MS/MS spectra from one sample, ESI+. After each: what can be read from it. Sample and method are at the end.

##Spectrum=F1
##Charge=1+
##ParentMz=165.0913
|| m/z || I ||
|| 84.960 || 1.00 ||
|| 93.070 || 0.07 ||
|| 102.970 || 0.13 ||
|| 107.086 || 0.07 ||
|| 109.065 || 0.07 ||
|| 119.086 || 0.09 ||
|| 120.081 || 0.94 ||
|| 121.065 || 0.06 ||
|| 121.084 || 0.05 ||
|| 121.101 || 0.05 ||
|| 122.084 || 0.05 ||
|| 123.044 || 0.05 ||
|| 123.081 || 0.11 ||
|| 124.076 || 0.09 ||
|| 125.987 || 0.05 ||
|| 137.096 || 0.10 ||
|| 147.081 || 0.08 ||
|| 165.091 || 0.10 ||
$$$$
Neutral losses: CO to 137.096, C2H2O to 123.081. Small ions: 137.096 C9H13O+, 124.076 C7H10NO+, 123.081 C8H11O+, 121.065 C8H9O+, 120.081 C8H10N+, 119.086 C9H11+, 109.065 C7H9O+, 107.086 C8H11+, 93.070 C7H9+. Often a marker: 120.081 (phenylalanine immonium); isomers are possible. Eluted at 2.3 min.

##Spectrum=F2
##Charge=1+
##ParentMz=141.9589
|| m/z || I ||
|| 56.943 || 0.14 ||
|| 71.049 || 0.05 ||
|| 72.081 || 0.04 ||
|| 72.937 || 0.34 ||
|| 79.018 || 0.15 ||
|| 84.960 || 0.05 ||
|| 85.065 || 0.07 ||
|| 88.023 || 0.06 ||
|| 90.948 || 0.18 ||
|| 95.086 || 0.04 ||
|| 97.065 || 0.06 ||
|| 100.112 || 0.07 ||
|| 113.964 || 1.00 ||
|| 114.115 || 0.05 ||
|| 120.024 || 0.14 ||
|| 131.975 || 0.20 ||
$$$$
Reads as inorganic or metal-containing ion. (p = 0.80). Eluted at 2.3 min.

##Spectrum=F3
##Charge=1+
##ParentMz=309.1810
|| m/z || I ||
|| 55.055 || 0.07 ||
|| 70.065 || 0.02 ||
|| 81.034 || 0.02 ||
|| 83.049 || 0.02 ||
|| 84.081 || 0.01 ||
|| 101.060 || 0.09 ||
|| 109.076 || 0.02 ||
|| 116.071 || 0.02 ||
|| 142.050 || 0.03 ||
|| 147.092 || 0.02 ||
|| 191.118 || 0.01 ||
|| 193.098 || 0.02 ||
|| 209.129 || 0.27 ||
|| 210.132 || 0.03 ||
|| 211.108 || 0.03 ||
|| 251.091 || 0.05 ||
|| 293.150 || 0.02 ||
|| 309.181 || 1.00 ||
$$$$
Ion C16H25N2O4+, likely [M+H]+ of C16H24N2O4; structure open. A better scan would help confirm this. (p = 0.78). Eluted at 2.3 min.
Peaks:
  55.055: C4H7+
  70.065: C4H8N+
  81.034: C5H5O+
  83.049: C5H7O+
  84.081: C5H10N+
  101.060: C5H9O2+
  109.076: C6H9N2+
  116.071: C5H10NO2+
  142.050: C6H8NO3+
  147.092: C9H11N2+
  191.118: C11H15N2O+
  193.098: C10H13N2O2+
  209.129: C11H17N2O2+
  211.108: C10H15N2O3+ loss of C6H10O
  293.150: C15H21N2O4+ loss of CH4
  309.181: C16H25N2O4+ (precursor)

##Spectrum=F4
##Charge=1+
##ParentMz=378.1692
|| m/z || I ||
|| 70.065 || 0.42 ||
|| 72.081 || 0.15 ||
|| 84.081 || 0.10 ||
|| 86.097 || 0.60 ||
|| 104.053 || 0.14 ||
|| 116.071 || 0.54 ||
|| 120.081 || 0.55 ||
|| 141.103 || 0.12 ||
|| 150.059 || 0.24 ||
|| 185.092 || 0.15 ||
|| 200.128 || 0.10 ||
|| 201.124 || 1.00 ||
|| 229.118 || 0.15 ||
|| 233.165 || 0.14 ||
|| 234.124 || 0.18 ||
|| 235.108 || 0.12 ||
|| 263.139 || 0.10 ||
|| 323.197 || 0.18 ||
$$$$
[M+H]+ of C15H27N3O6S; a weak lead is Leu-Asp-Met, CSCCC(NC(=O)C(CC(=O)O)NC(=O)C(N)CC(C)C)C(=O)O or something close to it. A better scan would help confirm this. (p = 0.51). Eluted at 2.3 min.
Peaks:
  70.065: C4H8N+
  72.081: C4H10N+
  84.081: C5H10N+
  86.097: C5H12N+
  104.053: C4H10NS+
  116.071: C5H10NO2+
  120.081: C8H10N+
  141.103: C7H13N2O+
  150.059: C5H12NO2S+
  185.092: C8H13N2O3+
  200.128: C10H18NO3+
  201.124: C9H17N2O3+
  229.118: C10H17N2O4+
  233.165: C14H21N2O+
  234.124: C12H16N3O2+
  235.108: C12H15N2O3+
  263.139: C14H19N2O3+

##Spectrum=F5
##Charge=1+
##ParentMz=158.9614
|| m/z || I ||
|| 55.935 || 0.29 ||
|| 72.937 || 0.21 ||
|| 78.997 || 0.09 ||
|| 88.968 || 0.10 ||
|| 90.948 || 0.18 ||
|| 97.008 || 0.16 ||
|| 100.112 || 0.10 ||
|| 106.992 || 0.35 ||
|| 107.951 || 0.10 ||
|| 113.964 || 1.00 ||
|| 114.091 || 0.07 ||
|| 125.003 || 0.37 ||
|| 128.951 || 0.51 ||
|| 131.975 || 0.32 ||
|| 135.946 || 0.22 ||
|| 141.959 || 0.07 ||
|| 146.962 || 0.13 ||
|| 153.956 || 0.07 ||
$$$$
Reads as inorganic or metal-containing ion. (p = 0.80). Eluted at 2.3 min.

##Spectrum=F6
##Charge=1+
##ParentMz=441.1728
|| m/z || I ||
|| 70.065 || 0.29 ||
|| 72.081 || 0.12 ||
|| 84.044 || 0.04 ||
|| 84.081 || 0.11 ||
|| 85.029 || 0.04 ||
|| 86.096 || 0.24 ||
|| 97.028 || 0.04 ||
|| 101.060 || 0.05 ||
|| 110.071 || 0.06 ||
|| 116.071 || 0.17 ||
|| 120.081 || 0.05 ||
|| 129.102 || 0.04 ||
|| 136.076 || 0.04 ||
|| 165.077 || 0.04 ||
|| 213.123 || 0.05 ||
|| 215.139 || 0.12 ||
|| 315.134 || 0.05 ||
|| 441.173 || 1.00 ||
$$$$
Candidate ion formulas, none certain: C17H25N6O8+ 0.34. Small ions: 136.076 C8H10NO+, 129.102 C6H13N2O+, 120.081 C8H10N+, 116.071 C5H10NO2+, 110.071 C5H8N3+, 101.060 C5H9O2+, 97.028 C5H5O2+, 86.096 C5H12N+, 85.029 C4H5O2+, 84.081 C5H10N+, 84.044 C4H6NO+, 72.081 C4H10N+, 70.065 C4H8N+. Often a marker: 120.081 (phenylalanine immonium), 110.071 (histidine immonium), 86.096 (leucine or isoleucine immonium); isomers are possible. Eluted at 2.3 min.

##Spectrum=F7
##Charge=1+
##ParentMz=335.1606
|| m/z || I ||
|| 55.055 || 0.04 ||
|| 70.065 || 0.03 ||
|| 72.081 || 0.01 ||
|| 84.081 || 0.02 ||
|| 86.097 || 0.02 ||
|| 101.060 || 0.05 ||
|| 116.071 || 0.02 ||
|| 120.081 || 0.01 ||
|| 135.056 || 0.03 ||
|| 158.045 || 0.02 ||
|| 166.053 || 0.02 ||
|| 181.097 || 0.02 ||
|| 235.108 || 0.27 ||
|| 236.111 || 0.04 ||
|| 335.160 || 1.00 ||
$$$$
Ion C17H23N2O5+, likely [M+H]+ of C17H22N2O5; structure open. A better scan would help confirm this. (p = 0.73). Eluted at 2.3 min.
Peaks:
  55.055: C4H7+
  70.065: C4H8N+
  72.081: C4H10N+
  84.081: C5H10N+
  86.097: C5H12N+
  101.060: C5H9O2+
  116.071: C5H10NO2+
  120.081: C8H10N+
  135.056: C7H7N2O+
  158.045: C6H8NO4+
  181.097: C9H13N2O2+
  235.108: C12H15N2O3+
  335.160: C17H23N2O5+ (precursor)

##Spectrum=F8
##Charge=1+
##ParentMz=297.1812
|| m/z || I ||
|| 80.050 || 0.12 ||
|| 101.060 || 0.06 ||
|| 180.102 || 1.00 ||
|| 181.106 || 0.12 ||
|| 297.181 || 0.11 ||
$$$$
Best ion formula, uncertain: C15H25N2O4+. Another ion of the same compound would help confirm this. (p = 0.79). Eluted at 2.3 min.
Peaks:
  80.050: C5H6N+
  101.060: C5H9O2+
  180.102: C10H14NO2+
  297.181: C15H25N2O4+ (precursor)

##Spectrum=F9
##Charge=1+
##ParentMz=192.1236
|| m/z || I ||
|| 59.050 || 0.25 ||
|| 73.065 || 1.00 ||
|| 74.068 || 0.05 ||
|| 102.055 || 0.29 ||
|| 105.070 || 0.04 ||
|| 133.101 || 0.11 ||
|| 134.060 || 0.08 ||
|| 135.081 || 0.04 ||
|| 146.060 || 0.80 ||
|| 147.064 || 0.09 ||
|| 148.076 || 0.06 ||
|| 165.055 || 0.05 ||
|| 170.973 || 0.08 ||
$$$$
Best ion formula, uncertain: C8H18NO4+. (p = 0.65). Eluted at 2.3 min.
Peaks:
  59.050: C3H7O+
  73.065: C4H9O+
  102.055: C4H8NO2+ loss of C4H10O2

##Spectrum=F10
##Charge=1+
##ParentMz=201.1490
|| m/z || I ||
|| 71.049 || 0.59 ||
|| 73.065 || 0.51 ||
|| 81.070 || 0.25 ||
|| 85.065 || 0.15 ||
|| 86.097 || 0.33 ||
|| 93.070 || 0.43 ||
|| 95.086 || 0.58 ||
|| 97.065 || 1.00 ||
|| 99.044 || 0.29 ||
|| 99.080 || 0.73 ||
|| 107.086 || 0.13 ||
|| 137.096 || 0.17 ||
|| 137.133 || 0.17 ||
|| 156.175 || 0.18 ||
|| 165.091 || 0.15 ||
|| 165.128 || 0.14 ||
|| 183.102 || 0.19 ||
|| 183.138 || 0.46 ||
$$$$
Neutral losses: H2O to 183.138, 2 H2O to 165.128, CH2O2 + H2O to 137.133. Small ions: 137.133 C10H17+, 99.080 C6H11O+, 99.044 C5H7O2+, 97.065 C6H9O+, 95.086 C7H11+, 85.065 C5H9O+, 81.070 C6H9+, 73.065 C4H9O+, 71.049 C4H7O+. Eluted at 2.3 min.

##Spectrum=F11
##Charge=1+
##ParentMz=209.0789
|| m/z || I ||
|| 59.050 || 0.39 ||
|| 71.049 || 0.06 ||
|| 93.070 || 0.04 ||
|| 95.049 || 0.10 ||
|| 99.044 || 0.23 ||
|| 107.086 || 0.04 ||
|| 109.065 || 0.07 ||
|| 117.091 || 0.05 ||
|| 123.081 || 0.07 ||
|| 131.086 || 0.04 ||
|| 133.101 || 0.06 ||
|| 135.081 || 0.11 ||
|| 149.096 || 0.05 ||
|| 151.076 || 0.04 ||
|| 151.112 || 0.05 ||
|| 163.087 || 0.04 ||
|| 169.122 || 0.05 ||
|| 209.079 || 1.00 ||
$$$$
Small ions: 123.081 C8H11O+, 117.091 C6H13O2+, 109.065 C7H9O+, 107.086 C8H11+, 99.044 C5H7O2+, 95.049 C6H7O+, 93.070 C7H9+, 71.049 C4H7O+, 59.050 C3H7O+. Eluted at 2.3 min.

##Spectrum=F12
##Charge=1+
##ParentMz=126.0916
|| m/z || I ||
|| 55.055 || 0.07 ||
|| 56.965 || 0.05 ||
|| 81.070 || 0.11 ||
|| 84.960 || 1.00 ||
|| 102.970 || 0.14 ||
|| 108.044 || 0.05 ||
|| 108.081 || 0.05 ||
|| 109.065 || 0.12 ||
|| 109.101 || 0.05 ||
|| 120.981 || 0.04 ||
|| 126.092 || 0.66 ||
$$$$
Composition C7H12NO+; not identified further. Some main peaks are unassigned, so the spectrum may be mixed. Eluted at 2.3 min.

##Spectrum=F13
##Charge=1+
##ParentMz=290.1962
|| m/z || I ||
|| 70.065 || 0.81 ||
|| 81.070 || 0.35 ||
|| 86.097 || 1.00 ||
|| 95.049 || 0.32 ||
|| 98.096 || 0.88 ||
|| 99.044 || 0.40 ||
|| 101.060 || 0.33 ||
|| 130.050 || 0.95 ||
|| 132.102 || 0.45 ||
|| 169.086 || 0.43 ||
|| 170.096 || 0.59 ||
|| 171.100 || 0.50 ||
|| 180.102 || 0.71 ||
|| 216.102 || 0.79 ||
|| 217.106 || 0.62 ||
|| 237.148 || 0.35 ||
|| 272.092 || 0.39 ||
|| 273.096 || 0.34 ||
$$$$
Best ion formula, uncertain: C14H28NO5+. A better scan would help confirm this. (p = 0.78). Eluted at 2.3 min.
Peaks:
  70.065: C4H8N+
  81.070: C6H9+
  86.097: C5H12N+
  95.049: C6H7O+
  98.096: C6H12N+
  99.044: C5H7O2+
  101.060: C5H9O2+
  130.050: C5H8NO3+
  132.102: C6H14NO2+
  237.148: C14H21O3+ loss of 2 H2O + NH3

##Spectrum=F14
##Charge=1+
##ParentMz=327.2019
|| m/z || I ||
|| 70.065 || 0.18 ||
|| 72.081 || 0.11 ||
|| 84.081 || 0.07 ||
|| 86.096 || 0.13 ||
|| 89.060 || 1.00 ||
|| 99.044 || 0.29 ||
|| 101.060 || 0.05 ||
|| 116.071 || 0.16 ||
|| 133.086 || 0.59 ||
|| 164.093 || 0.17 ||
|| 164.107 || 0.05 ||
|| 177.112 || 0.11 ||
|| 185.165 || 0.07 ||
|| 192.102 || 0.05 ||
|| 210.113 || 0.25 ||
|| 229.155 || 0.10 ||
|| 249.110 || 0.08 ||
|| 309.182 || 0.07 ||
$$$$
Small ions: 164.093 C7H10N5+, 133.086 C6H13O3+, 116.071 C5H10NO2+, 101.060 C5H9O2+, 99.044 C5H7O2+, 89.060 C4H9O2+, 86.096 C5H12N+, 84.081 C5H10N+, 72.081 C4H10N+, 70.065 C4H8N+. Often a marker: 133.086 (polyethylene glycol unit), 89.060 (polyethylene glycol unit), 70.065 (proline immonium); isomers are possible. Eluted at 2.3 min.

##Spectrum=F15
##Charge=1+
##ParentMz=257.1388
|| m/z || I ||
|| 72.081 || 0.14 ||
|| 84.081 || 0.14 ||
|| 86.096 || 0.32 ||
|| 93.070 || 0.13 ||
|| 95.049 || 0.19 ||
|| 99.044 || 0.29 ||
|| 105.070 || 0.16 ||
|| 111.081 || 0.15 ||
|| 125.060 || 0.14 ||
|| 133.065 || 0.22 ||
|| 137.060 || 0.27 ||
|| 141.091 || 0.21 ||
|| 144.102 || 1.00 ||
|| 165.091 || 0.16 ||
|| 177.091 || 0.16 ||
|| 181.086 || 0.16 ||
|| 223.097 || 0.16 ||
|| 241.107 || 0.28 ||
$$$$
Neutral losses: C6H10O4 to 111.081. Small ions: 141.091 C8H13O2+, 125.060 C7H9O2+, 111.081 C7H11O+, 105.070 C8H9+, 99.044 C5H7O2+, 95.049 C6H7O+, 93.070 C7H9+, 86.096 C5H12N+, 84.081 C5H10N+, 72.081 C4H10N+. Often a marker: 86.096 (leucine or isoleucine immonium); isomers are possible. Eluted at 2.3 min.
